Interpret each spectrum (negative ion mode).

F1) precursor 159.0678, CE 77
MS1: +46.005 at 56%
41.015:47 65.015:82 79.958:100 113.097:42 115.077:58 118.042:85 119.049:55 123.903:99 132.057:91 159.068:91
Likely formula C8H8N4 ([M-H]-, ion C8H7N4-). Estimated probability 0.92. Eluted at 1.6 min.
Assigned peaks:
- m/z 65.015 C3HN2- (loss of C5H6N2)
- m/z 118.042 C6H4N3- (loss of C2H3N)
- m/z 119.049 C6H5N3-•
- m/z 132.057 C7H6N3- (loss of HCN)
- m/z 159.068 precursor

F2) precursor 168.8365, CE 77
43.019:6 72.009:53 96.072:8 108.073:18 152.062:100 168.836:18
Formula: undetermined. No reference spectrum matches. The spectrum may be mixed. Eluted at 5.0 min.

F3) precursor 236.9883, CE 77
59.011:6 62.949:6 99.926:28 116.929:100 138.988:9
Reads as inorganic or metal-containing ion. Estimated probability 0.80. The spectrum may be mixed. Eluted at 15.2 min.

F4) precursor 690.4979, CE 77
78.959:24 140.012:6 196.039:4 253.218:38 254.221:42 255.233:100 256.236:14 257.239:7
Tentatively the lipid PE 32:1 (C37H72NO8P, [M-H]-). The selected precursor is its M+2 isotope peak. Estimated probability 0.54. Eluted at 1.7 min.

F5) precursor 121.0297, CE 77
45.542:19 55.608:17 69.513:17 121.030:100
Ion formula C7H5O2-; adduct and structure open. This scan alone may not settle the call. The spectrum may be mixed. Eluted at 18.0 min.

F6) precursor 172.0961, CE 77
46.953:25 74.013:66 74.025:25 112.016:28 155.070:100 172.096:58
Neutral losses: NH3 to 155.070. Formula: undetermined. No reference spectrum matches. Eluted at 5.0 min.

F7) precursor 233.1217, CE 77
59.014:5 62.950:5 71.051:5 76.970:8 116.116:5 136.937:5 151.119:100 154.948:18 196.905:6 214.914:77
Formula: undetermined. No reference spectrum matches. The spectrum may be mixed. Eluted at 14.7 min.

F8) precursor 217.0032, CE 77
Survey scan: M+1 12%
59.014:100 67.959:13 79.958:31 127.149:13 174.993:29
Neutral losses: C2H2O to 174.993. Formula: undetermined. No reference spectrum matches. Eluted at 4.4 min.

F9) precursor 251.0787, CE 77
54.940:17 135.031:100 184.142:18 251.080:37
Ion formula probably C10H11N4O4-. Estimated probability 0.83. The spectrum may be mixed. Eluted at 3.0 min.
Assigned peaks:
- m/z 135.031 C5H3N4O- (loss of C5H8O3)
- m/z 251.080 precursor

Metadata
Sample origin: Escherichia coli
Acquired on: Thermo Orbitrap Exploris 240
Preparation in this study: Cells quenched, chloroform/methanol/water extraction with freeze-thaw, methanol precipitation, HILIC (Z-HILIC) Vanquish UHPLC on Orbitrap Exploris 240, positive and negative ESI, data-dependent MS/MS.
This injection: dose: 4x MIC; time: 4 h; strain: clinical isolate; material: bacterial cell pellet
Title: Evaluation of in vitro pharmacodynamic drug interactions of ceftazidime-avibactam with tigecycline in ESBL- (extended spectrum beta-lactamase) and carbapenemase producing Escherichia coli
